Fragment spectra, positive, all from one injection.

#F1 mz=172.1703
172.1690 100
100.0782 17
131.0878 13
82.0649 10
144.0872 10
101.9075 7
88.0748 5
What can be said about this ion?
Ion formula probably C10H22NO+. A better scan would help confirm this. tR 210 s.

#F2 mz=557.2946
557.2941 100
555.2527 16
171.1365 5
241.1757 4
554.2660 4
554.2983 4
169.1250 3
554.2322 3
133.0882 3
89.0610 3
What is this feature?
Unassigned. tR 198 s.

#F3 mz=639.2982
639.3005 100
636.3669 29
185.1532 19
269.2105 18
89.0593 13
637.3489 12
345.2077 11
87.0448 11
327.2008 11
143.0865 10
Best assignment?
Low-mass fragments fit 89.0593 C4H9O2+, 87.0448 C4H7O2+. tR 218 s.

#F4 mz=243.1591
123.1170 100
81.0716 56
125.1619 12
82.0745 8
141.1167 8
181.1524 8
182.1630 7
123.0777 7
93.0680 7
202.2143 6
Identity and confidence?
C13H23O4+; most likely C13H22O4 as [M+H]+. No structure assigned. A better scan would help confirm this. tR 210 s.
Peak assignments: m/z 123.1170 C9H15+

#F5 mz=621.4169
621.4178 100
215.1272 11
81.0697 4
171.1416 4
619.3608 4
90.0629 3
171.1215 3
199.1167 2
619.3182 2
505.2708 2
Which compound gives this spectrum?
Ion formula probably C30H62NaO11+. Another ion of the same compound would help confirm this. tR 197 s.

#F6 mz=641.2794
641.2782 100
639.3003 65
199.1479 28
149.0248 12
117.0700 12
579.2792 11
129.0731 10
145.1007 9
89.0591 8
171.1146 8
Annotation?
Low-mass fragments fit 145.1007 C11H13+, 117.0700 C9H9+, 89.0591 C4H9O2+. tR 212 s.

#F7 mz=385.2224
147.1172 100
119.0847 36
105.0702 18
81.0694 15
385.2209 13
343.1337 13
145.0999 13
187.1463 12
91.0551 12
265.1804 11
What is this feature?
C20H33O7+; most likely C20H32O7 as [M+H]+. No structure assigned. tR 200 s.
Peak assignments: m/z 385.2209 precursor; m/z 265.1804 C16H25O3+; m/z 147.1172 C11H15+; m/z 145.0999 C11H13+; m/z 119.0847 C9H11+; m/z 105.0702 C8H9+; m/z 91.0551 C7H7+; m/z 81.0694 C6H9+

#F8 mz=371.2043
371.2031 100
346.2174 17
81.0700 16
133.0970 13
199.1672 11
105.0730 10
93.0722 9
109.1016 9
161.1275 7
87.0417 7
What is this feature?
Low-mass fragments fit 109.1016 C8H13+, 81.0700 C6H9+. tR 231 s.

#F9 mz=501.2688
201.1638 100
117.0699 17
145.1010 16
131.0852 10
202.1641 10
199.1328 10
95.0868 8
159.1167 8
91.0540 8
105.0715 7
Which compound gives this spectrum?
C25H41O10+; most likely C25H40O10 as [M+H]+. No structure assigned. tR 228 s.
Peak assignments: m/z 201.1638 C15H21+; m/z 199.1328 C11H19O3+; m/z 159.1167 C12H15+; m/z 145.1010 C11H13+; m/z 131.0852 C10H11+; m/z 117.0699 C9H9+; m/z 91.0540 C7H7+

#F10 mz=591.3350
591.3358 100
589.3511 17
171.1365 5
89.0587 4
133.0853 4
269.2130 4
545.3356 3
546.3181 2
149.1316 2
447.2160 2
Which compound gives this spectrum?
Low-mass fragments fit 149.1316 C11H17+, 89.0587 C4H9O2+. tR 220 s.

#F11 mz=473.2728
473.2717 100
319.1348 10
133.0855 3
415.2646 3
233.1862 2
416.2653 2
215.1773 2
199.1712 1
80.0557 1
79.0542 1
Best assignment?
Ion formula probably C22H42NaO9+. A better scan would help confirm this. tR 240 s.
Peak assignments: m/z 473.2717 precursor; m/z 415.2646 C20H40NaO7+ loss of C2H2O2; m/z 319.1348 C12H24NaO8+; m/z 233.1862 C14H26NaO+; m/z 133.0855 C6H13O3+; m/z 79.0542 C6H7+
Structure candidates for C22H42O9 [M+Na]+, most likely first: CCCCCCCCCC(=O)OCCOCCOCCOCCOCCOCC(=O)O: 35%; other: 65%

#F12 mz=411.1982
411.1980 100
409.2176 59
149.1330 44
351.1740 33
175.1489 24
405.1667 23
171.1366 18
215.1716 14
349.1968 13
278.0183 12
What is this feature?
Ion formula probably C19H32NaO8+. tR 217 s.

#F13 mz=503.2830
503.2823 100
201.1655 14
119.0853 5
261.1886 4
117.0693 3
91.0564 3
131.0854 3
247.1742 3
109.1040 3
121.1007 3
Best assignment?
Low-mass fragments fit 131.0854 C10H11+, 121.1007 C9H13+, 119.0853 C9H11+, 117.0693 C9H9+. tR 223 s.

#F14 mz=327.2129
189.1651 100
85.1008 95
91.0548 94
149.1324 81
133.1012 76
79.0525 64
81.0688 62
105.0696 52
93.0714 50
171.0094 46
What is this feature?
Low-mass fragments fit 149.1324 C11H17+, 133.1012 C10H13+, 105.0696 C8H9+, 91.0548 C7H7+, 85.1008 C6H13+. tR 224 s.

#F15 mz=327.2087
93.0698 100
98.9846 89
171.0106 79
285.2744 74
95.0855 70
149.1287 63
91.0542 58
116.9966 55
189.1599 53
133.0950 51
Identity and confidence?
Low-mass fragments fit 95.0855 C7H11+, 93.0698 C7H9+, 91.0542 C7H7+. tR 225 s.

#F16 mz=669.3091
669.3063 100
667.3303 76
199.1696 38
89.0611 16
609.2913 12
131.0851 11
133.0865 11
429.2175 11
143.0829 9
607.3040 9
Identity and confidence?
Ion formula probably C31H50NaO14+. A better scan would help confirm this. tR 231 s.

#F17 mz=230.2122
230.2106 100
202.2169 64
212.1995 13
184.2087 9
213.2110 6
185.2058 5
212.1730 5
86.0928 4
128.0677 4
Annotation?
C13H28NO2+; most likely C13H27NO2 as [M+H]+. No structure assigned. A better scan would help confirm this. tR 223 s.
Peak assignments: m/z 230.2106 precursor; m/z 212.1995 C13H26NO+ loss of H2O; m/z 202.2169 C12H28NO+ loss of CO

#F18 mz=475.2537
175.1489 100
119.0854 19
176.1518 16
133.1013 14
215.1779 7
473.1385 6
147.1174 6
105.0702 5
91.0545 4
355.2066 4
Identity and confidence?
Ion formula probably C23H39O10+. A better scan would help confirm this. tR 221 s.
Peak assignments: m/z 215.1779 C16H23+; m/z 175.1489 C13H19+; m/z 147.1174 C11H15+; m/z 133.1013 C10H13+; m/z 119.0854 C9H11+; m/z 105.0702 C8H9+; m/z 91.0545 C7H7+

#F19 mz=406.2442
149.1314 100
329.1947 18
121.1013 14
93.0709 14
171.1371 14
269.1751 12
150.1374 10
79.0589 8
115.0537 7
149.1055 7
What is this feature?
C19H36NO8+; most likely C19H32O8 as [M+NH4]+. No structure assigned. A better scan would help confirm this. tR 215 s.
Peak assignments: m/z 329.1947 C17H29O6+ loss of C2H7NO2; m/z 269.1751 C15H25O4+; m/z 171.1371 C10H19O2+; m/z 149.1314 C11H17+; m/z 121.1013 C9H13+; m/z 115.0537 C9H7+

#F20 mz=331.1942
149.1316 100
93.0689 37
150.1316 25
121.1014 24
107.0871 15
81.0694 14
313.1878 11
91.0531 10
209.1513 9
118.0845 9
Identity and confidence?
Ion formula probably C17H31O4S+. tR 209 s.
Peak assignments: m/z 149.1316 C11H17+; m/z 121.1014 C9H13+; m/z 93.0689 C7H9+; m/z 91.0531 C7H7+; m/z 81.0694 C6H9+

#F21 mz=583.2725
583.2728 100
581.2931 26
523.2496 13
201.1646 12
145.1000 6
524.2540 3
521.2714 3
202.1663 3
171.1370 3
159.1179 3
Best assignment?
Ion formula probably C27H44NaO12+. A better scan would help confirm this. tR 228 s.
Peak assignments: m/z 583.2728 precursor; m/z 523.2496 C25H40NaO10+ loss of C2H4O2; m/z 521.2714 C26H42NaO9+ loss of CH2O3; m/z 201.1646 C15H21+; m/z 171.1370 C10H19O2+; m/z 145.1000 C11H13+

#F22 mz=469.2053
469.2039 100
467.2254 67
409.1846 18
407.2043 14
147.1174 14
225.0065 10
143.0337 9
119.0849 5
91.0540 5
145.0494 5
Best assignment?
Ion formula probably C21H34NaO10+. Another ion of the same compound would help confirm this. tR 198 s.

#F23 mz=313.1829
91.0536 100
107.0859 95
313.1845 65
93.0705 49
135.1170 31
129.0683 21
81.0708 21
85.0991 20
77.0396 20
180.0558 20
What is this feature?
Low-mass fragments fit 135.1170 C10H15+, 107.0859 C8H11+, 93.0705 C7H9+, 91.0536 C7H7+, 81.0708 C6H9+. tR 213 s.

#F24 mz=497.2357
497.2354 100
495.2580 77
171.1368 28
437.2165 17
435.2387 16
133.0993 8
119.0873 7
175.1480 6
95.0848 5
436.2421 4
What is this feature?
Ion formula probably C25H37O10+. A better scan would help confirm this. tR 218 s.

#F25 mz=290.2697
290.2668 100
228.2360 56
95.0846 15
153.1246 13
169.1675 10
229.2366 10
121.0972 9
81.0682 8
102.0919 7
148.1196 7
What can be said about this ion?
Ion formula probably C16H36NO3+. A better scan would help confirm this. tR 198 s.

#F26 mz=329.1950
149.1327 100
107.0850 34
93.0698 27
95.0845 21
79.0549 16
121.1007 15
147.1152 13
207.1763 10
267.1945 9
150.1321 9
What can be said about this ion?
C17H29O6+; most likely C17H28O6 as [M+H]+. No structure assigned. Class: Carboxylic acids and derivatives. tR 210 s.
Peak assignments: m/z 267.1945 C16H27O3+ loss of CH2O3; m/z 149.1327 C11H17+; m/z 121.1007 C9H13+; m/z 107.0850 C8H11+; m/z 95.0845 C7H11+; m/z 93.0698 C7H9+; m/z 79.0549 C6H7+

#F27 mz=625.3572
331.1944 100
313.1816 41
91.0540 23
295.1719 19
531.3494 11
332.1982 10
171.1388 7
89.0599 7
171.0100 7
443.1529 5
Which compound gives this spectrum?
Ion formula probably C34H57O6S2+. Class: Benzene and substituted derivatives. tR 212 s.
Peak assignments: m/z 443.1529 C21H31O6S2+; m/z 331.1944 C17H31O4S+; m/z 313.1816 C17H29O3S+; m/z 295.1719 C17H27O2S+; m/z 171.1388 C10H19O2+; m/z 171.0100 C7H7O3S+; m/z 91.0540 C7H7+
Structure candidates for C17H28O3S [2M+H]+, most likely first: 4-undecylbenzenesulfonic acid, CCCCCCCCCCCc1ccc(S(=O)(=O)O)cc1: 30%; other: 70%

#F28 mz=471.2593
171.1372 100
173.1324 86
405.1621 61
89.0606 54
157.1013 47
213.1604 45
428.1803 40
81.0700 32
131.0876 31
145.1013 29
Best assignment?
Ion formula C24H39O9+; adduct and structure open. A better scan would help confirm this. tR 209 s.

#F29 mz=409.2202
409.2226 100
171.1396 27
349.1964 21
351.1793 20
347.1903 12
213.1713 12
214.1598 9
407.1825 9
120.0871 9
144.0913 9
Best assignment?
Not annotated. tR 220 s.

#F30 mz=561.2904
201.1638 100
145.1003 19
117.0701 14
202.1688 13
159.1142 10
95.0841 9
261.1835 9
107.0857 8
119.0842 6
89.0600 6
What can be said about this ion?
Low-mass fragments fit 145.1003 C11H13+, 117.0701 C9H9+, 107.0857 C8H11+, 89.0600 C4H9O2+. tR 230 s.

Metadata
Species: Homo sapiens
Mass spectrometer: maXis
Preparation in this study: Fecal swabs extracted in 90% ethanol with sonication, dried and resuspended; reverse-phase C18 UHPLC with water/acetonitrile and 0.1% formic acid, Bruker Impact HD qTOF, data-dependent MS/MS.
Study design: Human fecal swab extracts from a citizen-science cohort were profiled by untargeted LC-MS/MS to explore the stool metabolome. Samples were chosen to contrast antibiotic use history and the number of different plants eaten per week. Swab and solvent blanks were run alongside the samples.
This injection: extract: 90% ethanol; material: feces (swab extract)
Project: AMG 500 09202016
Accession: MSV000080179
